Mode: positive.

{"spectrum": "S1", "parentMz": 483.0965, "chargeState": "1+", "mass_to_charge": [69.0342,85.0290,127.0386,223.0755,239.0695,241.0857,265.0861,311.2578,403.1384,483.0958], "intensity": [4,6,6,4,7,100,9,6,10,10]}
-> Precursor loses SO3 to 403.1384. Fragments with one fitting formula: 85.0290 C4H5O2+. Tentative formulas, best first: C21H25O9P2+ (score 0.12, explains 87%). Eluted at 5.7 min.

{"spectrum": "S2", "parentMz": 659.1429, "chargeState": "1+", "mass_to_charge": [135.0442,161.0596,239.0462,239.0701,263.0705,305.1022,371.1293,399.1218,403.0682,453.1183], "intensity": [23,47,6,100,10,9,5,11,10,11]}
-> Tentative formulas, best first: C21H32N4O18P+ (score 0.11, explains 91%). Eluted at 6.9 min.

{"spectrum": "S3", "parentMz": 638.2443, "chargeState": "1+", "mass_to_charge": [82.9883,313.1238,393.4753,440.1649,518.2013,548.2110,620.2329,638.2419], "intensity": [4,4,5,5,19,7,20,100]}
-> Best ion formula, uncertain: C28H41NNaO14+. This ion alone may not settle the call. Eluted at 4.6 min.
Assigned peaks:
313.1238: C22H17O2+
440.1649: C19H29NaO10+•
620.2329: C28H39NNaO13+
638.2419: C28H41NNaO14+ precursor

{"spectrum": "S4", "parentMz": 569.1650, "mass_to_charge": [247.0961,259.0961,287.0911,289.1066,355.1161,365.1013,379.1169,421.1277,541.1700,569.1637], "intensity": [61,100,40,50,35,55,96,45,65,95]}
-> Best ion formula, uncertain: C29H29O12+. Eluted at 4.8 min.
Assigned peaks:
247.0961: C14H15O4+
259.0961: C15H15O4+
287.0911: C16H15O5+
289.1066: C16H17O5+
365.1013: C21H17O6+
379.1169: C22H19O6+
421.1277: C24H21O7+
541.1700: C28H29O11+
569.1637: C29H29O12+ precursor

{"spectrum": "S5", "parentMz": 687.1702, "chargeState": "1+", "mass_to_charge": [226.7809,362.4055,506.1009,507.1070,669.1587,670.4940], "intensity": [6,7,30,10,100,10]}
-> Ion C36H31O14+, likely [M+H]+ of C36H30O14; structure open. Likely class: Anthracenes. This scan alone may not settle the call. Eluted at 5.9 min.
Assigned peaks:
506.1009: C30H18O8+•
669.1587: C36H29O13+

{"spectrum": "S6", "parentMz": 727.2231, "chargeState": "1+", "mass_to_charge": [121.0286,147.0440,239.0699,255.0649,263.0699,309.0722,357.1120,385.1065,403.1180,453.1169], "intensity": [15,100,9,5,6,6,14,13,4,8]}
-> Ion C36H39O16+, likely [M+H]+ of C36H38O16; structure open. Eluted at 4.9 min.
Assigned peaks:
121.0286: C7H5O2+
147.0440: C9H7O2+
239.0699: C15H11O3+
255.0649: C15H11O4+
263.0699: C17H11O3+
357.1120: C23H17O4+
385.1065: C24H17O5+
453.1169: C24H21O9+

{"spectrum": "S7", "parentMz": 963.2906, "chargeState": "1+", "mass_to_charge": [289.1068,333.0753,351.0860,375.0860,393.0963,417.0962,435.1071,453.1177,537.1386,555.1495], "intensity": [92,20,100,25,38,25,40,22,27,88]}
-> Best ion formula, uncertain: C48H51O21+. Eluted at 4.5 min.
Assigned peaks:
289.1068: C16H17O5+
333.0753: C20H13O5+
351.0860: C20H15O6+
375.0860: C22H15O6+
393.0963: C22H17O7+
417.0962: C24H17O7+
435.1071: C24H19O8+
453.1177: C24H21O9+
537.1386: C28H25O11+
555.1495: C28H27O12+

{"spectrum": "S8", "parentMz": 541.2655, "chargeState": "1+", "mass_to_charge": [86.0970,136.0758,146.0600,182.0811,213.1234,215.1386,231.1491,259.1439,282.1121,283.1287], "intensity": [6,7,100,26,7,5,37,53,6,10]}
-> Best ion formula, uncertain: C27H41O11+. This scan alone may not settle the call. Some main peaks are unassigned, so the spectrum may be mixed. Eluted at 4.3 min.

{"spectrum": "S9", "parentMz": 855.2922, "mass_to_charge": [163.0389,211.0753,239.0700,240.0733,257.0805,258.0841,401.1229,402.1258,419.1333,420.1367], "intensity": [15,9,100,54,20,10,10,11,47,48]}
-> Best ion formula, uncertain: C43H48N2NaO15+. This ion alone may not settle the call. Eluted at 5.1 min.
Assigned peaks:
163.0389: C9H7O3+
211.0753: C14H11O2+
239.0700: C15H11O3+
240.0733: C10H12N2O5+•
257.0805: C15H13O4+
258.0841: C10H14N2O6+•

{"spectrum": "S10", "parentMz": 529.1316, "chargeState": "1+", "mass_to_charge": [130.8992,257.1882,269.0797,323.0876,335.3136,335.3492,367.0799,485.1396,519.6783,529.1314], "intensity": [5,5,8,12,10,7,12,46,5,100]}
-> Composition C24H26NaO12+; not identified further. This scan alone may not settle the call. Eluted at 3.9 min.

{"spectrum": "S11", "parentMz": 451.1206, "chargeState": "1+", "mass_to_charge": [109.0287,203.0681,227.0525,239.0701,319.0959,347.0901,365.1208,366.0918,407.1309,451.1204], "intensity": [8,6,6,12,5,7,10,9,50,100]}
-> Best ion formula, uncertain: C19H24NaO11+. Eluted at 5.1 min.
Assigned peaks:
109.0287: C6H5O2+
203.0681: C10H12NaO3+
227.0525: C8H12NaO6+
239.0701: C15H11O3+
365.1208: C16H22NaO8+
366.0918: C15H19NaO9+•
407.1309: C18H24NaO9+
451.1204: C19H24NaO11+ precursor

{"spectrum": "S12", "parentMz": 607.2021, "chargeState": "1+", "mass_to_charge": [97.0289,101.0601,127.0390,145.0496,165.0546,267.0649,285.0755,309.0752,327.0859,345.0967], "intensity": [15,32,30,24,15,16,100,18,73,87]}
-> Ion C29H35O14+, likely [M+H]+ of C29H34O14; structure open. Eluted at 5.1 min.
Assigned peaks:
97.0289: C5H5O2+
101.0601: C5H9O2+
127.0390: C6H7O3+
145.0496: C6H9O4+
165.0546: C9H9O3+
267.0649: C16H11O4+
285.0755: C16H13O5+
309.0752: C18H13O5+
327.0859: C18H15O6+
345.0967: C18H17O7+

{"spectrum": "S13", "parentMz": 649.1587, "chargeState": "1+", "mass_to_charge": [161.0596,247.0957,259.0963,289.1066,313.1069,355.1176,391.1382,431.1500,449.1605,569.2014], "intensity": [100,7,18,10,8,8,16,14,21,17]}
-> Precursor loses SO3 to 569.2014. Tentative formulas, best first: C30H33O14S+ (score 0.38, explains 84%). Eluted at 6.2 min.

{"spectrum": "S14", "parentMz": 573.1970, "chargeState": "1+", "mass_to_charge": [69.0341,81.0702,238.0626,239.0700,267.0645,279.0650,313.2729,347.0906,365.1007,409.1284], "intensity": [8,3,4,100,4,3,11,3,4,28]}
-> Best ion formula, uncertain: C29H33O12+. Eluted at 6.4 min.
Assigned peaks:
69.0341: C4H5O+
239.0700: C15H11O3+
409.1284: C23H21O7+

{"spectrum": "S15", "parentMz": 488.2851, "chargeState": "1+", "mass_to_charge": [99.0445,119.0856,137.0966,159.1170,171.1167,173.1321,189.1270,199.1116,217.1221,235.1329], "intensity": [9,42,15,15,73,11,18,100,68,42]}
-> Best ion formula, uncertain: C24H42NO9+. Eluted at 6.1 min.
Assigned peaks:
99.0445: C5H7O2+
119.0856: C9H11+
137.0966: C9H13O+
159.1170: C12H15+
171.1167: C13H15+
173.1321: C13H17+
189.1270: C13H17O+
199.1116: C14H15O+
217.1221: C14H17O2+
235.1329: C14H19O3+

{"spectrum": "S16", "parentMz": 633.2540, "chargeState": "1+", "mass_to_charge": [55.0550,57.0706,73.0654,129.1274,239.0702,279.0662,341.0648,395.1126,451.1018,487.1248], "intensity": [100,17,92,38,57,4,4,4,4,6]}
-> Tentative formulas, best first: C32H41O13+ (score 0.75, explains 92%). Top candidate: [M+H]+ of C32H40O13. If C32H41O13+: fragments: 487.1248 C24H23O11+, 341.0648 C18H13O7+, 239.0702 C15H11O3+, 129.1274 C8H17O+, 73.0654 C4H9O+, 57.0706 C4H9+, 55.0550 C4H7+. Eluted at 7.4 min.

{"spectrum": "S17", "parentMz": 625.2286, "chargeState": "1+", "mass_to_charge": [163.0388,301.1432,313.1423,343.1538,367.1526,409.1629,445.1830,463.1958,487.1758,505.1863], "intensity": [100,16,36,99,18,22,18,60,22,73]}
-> Best ion formula, uncertain: C33H37O12+. Eluted at 5.7 min.
Assigned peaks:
163.0388: C9H7O3+
301.1432: C18H21O4+
313.1423: C19H21O4+
343.1538: C20H23O5+
367.1526: C22H23O5+
409.1629: C24H25O6+
463.1958: C24H31O9+
487.1758: C29H27O7+
505.1863: C29H29O8+

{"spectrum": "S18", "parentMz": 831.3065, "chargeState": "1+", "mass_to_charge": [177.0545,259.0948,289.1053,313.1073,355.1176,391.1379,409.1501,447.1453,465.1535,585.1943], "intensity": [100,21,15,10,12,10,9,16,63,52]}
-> Best ion formula, uncertain: C41H51O18+. Eluted at 5.3 min.
Assigned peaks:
177.0545: C10H9O3+
313.1073: C18H17O5+
355.1176: C20H19O6+
391.1379: C20H23O8+
409.1501: C20H25O9+
447.1453: C26H23O7+
465.1535: C26H25O8+
585.1943: C30H33O12+

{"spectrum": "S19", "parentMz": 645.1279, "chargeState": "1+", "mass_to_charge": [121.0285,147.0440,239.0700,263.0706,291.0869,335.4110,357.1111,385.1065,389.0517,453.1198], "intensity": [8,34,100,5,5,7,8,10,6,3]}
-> Tentative formulas, best first: C26H29O19+ (score 0.71, explains 79%). Top candidate: [M+H]+ of C26H28O19. If C26H29O19+: assigned ions: 389.0517 C18H13O10+, 385.1065 C24H17O5+, 357.1111 C23H17O4+, 291.0869 C15H15O6+, 263.0706 C17H11O3+, 239.0700 C15H11O3+, 147.0440 C9H7O2+, 121.0285 C7H5O2+. Eluted at 5.8 min.

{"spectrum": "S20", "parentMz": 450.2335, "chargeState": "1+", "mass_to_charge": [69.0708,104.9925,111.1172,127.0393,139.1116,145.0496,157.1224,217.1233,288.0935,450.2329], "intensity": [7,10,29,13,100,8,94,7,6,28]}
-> Ion C20H36NO10+, likely [M+NH4]+ of C20H32O10; structure open. This scan alone may not settle the call. Eluted at 5.0 min.
Assigned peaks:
69.0708: C5H9+
111.1172: C8H15+
127.0393: C6H7O3+
139.1116: C9H15O+
145.0496: C6H9O4+
157.1224: C9H17O2+
217.1233: C14H17O2+
288.0935: C8H18NO10+
450.2329: C20H36NO10+ precursor

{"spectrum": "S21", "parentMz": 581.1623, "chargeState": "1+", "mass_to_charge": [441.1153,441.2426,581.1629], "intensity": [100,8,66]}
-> Best ion formula, uncertain: C28H30NaO12+. Eluted at 6.2 min.
Assigned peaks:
441.1153: C21H22NaO9+
581.1629: C28H30NaO12+ precursor

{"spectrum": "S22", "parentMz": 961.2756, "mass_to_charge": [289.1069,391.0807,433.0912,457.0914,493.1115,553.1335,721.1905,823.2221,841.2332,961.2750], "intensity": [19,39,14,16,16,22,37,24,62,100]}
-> No confident match or formula. Eluted at 4.5 min.

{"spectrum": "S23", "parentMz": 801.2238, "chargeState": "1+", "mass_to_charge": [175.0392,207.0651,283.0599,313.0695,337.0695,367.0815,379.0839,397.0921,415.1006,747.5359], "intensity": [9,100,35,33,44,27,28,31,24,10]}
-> Tentatively 6'''-O-Sinapoylsaponarin, COc1cc(C=CC(=O)OCC2OC(Oc3cc4oc(-c5ccc(O)cc5)cc(=O)c4c(O)c3C3OC(CO)C(O)C(O)C3O)C(O)C(O)C2O)cc(OC)c1O or a related isomer (C38H40O19, [M+H]+). Eluted at 4.4 min.
Assigned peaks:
175.0392: C10H7O3+
207.0651: C11H11O4+
283.0599: C16H11O5+
313.0695: C17H13O6+
337.0695: C19H13O6+
367.0815: C20H15O7+
397.0921: C21H17O8+
415.1006: C21H19O9+
Structure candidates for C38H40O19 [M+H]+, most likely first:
21% 6'''-O-Sinapoylsaponarin, COc1cc(C=CC(=O)OCC2OC(Oc3cc4oc(-c5ccc(O)cc5)cc(=O)c4c(O)c3C3OC(CO)C(O)C(O)C3O)C(O)C(O)C2O)cc(OC)c1O
5% 2''-O-(6-sinapoylglucosyl)isovitexin, COc1cc(C=CC(=O)OCC2OC(OC3C(c4c(O)cc5oc(-c6ccc(O)cc6)cc(=O)c5c4O)OC(CO)C(O)C3O)C(O)C(O)C2O)cc(OC)c1O
74% other

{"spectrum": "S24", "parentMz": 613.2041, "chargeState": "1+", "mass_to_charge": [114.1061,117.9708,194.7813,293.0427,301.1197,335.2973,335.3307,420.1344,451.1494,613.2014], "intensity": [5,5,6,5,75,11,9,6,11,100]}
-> Best ion formula, uncertain: C28H35O15+. What was isolated is the M+2 isotope of that ion. Eluted at 4.2 min.

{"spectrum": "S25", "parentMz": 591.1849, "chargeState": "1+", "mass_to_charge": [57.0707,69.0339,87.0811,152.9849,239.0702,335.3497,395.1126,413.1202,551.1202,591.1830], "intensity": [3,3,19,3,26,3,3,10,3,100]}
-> Fragments with one fitting formula: 87.0811 C5H11O+, 69.0339 C4H5O+, 57.0707 C4H9+. Eluted at 6.1 min.

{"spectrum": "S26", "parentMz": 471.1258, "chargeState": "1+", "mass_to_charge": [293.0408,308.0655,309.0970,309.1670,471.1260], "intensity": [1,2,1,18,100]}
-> Best ion formula, uncertain: C19H28KO11+. This ion alone may not settle the call. Eluted at 4.2 min.

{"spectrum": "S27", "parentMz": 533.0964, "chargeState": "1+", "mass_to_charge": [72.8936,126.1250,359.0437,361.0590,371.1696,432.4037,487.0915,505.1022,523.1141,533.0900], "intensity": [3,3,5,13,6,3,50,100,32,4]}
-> Precursor loses CO to 505.1022, CH2O2 to 487.0915. Eluted at 4.2 min.

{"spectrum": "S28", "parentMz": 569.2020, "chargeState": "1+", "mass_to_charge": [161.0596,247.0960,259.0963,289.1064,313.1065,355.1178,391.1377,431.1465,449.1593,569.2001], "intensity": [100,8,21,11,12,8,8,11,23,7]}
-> Tentative formulas, best first: C30H33O11+ (score 0.82, explains 91%). Top candidate: [M+H]+ of C30H32O11. If C30H33O11+: fragment formulas: 449.1593 C26H25O7+, 391.1377 C20H23O8+, 355.1178 C20H19O6+, 313.1065 C18H17O5+, 289.1064 C16H17O5+, 259.0963 C15H15O4+, 247.0960 C14H15O4+, 161.0596 C10H9O2+. Eluted at 6.0 min.

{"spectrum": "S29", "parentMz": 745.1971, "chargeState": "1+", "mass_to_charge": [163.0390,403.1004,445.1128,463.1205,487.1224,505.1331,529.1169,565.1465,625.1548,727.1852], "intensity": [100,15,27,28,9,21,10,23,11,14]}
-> Ion C35H37O18+, likely [M+H]+ of C35H36O18; structure open. This scan alone may not settle the call. Eluted at 4.6 min.
Assigned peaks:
163.0390: C9H7O3+
445.1128: C22H21O10+
487.1224: C24H23O11+
505.1331: C24H25O12+
529.1169: C22H25O15+
625.1548: C31H29O14+
727.1852: C35H35O17+

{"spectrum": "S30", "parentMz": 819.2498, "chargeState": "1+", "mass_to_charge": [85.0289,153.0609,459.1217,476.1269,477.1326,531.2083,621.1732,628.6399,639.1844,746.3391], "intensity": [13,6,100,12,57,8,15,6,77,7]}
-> Best ion formula, uncertain: C42H43O17+. Likely class: Anthracenes. Eluted at 5.9 min.
Assigned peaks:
85.0289: C4H5O2+
459.1217: C30H19O5+
476.1269: C30H20O6+•
477.1326: C30H21O6+
621.1732: C36H29O10+
639.1844: C36H31O11+

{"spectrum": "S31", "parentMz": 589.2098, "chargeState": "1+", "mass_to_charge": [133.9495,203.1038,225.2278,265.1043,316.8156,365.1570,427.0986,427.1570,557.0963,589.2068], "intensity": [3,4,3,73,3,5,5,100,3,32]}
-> Best ion formula, uncertain: C24H38NaO15+. Eluted at 3.7 min.
Assigned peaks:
203.1038: C11H16NaO2+
265.1043: C12H18NaO5+
365.1570: C17H26NaO7+
427.1570: C18H28NaO10+
589.2068: C24H38NaO15+ precursor
Structure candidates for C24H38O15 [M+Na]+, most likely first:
19% CC(=CC=CCC(C)C(O)CC(=O)O)C(=O)OCC1OC(OC2(CO)OC(CO)C(O)C2O)C(O)C(O)C1O
81% other

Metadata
Source: Aloe vera
MS platform: Orbitrap Fusion
Material: leaf
Setting: botanical garden, adult live plants
Data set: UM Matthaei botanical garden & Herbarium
Keywords: Plant peptides
